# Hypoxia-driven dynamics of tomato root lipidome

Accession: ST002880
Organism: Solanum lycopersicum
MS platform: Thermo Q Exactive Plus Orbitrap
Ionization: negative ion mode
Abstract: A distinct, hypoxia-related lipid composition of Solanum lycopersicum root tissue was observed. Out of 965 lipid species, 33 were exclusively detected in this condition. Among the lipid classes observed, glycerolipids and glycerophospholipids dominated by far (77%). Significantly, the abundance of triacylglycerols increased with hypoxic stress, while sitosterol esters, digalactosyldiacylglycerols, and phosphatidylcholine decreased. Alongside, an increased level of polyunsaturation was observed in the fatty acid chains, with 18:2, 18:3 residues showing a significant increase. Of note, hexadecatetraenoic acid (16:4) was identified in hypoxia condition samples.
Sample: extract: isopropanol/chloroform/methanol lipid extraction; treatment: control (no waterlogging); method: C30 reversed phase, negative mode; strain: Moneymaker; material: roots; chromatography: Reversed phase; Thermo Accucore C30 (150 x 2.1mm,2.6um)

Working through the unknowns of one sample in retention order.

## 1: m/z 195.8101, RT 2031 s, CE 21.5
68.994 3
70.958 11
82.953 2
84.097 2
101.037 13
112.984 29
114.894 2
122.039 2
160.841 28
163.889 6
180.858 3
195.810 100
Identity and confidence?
Likely inorganic or metal-containing ion. Estimated probability 0.80.

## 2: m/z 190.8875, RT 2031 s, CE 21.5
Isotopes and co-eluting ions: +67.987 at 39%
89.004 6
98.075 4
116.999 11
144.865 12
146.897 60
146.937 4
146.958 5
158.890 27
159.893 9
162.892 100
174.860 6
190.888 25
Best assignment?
Likely inorganic or metal-containing ion. Estimated probability 0.80.

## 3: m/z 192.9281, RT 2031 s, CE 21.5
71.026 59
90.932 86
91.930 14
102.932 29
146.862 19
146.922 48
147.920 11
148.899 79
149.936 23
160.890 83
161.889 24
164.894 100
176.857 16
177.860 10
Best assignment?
Likely inorganic or metal-containing ion. Estimated probability 0.80. The spectrum may be mixed.

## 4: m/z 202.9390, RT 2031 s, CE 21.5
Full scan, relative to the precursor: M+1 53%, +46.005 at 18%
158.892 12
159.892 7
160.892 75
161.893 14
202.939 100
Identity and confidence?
Likely inorganic or metal-containing ion. Estimated probability 0.80.

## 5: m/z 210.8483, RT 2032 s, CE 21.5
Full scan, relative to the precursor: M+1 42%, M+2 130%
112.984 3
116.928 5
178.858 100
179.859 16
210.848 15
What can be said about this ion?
Likely inorganic or metal-containing ion. Estimated probability 0.80.

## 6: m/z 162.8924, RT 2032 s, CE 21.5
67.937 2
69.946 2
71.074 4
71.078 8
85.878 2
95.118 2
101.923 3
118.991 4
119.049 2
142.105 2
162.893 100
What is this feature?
Likely inorganic or metal-containing ion. A better scan would help confirm this. Estimated probability 0.78.

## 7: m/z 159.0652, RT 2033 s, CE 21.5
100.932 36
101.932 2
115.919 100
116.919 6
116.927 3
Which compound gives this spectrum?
Likely inorganic or metal-containing ion. Estimated probability 0.80. The spectrum may be mixed.

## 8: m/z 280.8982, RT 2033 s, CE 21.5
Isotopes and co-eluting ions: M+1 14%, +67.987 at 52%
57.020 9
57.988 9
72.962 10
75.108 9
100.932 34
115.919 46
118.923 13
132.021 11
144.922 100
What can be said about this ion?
Likely inorganic or metal-containing ion. Estimated probability 0.80.

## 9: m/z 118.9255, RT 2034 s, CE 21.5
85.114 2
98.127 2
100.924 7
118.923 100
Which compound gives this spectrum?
Likely inorganic or metal-containing ion. A better scan would help confirm this. Estimated probability 0.78. The spectrum may be mixed.

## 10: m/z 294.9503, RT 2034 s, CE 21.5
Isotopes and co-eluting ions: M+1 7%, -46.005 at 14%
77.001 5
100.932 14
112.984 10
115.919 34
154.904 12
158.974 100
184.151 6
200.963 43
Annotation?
Likely inorganic or metal-containing ion. Estimated probability 0.80.

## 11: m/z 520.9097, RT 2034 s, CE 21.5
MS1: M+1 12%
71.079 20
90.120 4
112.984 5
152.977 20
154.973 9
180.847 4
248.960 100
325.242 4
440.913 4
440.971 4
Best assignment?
Likely inorganic or metal-containing ion. Estimated probability 0.80.

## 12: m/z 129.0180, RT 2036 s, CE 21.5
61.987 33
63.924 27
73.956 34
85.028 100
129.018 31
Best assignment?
Likely inorganic or metal-containing ion. Estimated probability 0.65. The spectrum may be mixed.

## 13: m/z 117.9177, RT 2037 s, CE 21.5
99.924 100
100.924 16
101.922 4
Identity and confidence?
Likely inorganic or metal-containing ion. A better scan would help confirm this. Estimated probability 0.78. The spectrum may be mixed.

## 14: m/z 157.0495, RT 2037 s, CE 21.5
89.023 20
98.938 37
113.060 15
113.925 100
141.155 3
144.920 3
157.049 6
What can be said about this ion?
Likely inorganic or metal-containing ion. Estimated probability 0.80. The spectrum may be mixed.

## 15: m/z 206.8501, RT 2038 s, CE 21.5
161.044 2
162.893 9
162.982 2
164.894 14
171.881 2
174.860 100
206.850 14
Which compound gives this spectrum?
Likely inorganic or metal-containing ion. Estimated probability 0.80.

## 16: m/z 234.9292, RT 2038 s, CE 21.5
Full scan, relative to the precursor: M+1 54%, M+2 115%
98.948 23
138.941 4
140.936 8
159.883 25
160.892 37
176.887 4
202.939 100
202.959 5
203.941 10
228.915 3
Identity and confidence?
Likely inorganic or metal-containing ion. Estimated probability 0.80.

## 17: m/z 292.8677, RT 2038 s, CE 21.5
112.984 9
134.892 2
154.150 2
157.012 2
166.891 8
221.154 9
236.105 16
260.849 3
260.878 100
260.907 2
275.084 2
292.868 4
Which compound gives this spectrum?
Likely inorganic or metal-containing ion. Estimated probability 0.80.

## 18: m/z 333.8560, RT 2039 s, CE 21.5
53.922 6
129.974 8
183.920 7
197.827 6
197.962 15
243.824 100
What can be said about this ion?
Likely inorganic or metal-containing ion. Estimated probability 0.80.

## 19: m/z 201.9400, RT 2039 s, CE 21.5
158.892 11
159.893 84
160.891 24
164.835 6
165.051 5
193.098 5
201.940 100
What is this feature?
Likely inorganic or metal-containing ion. Estimated probability 0.80.
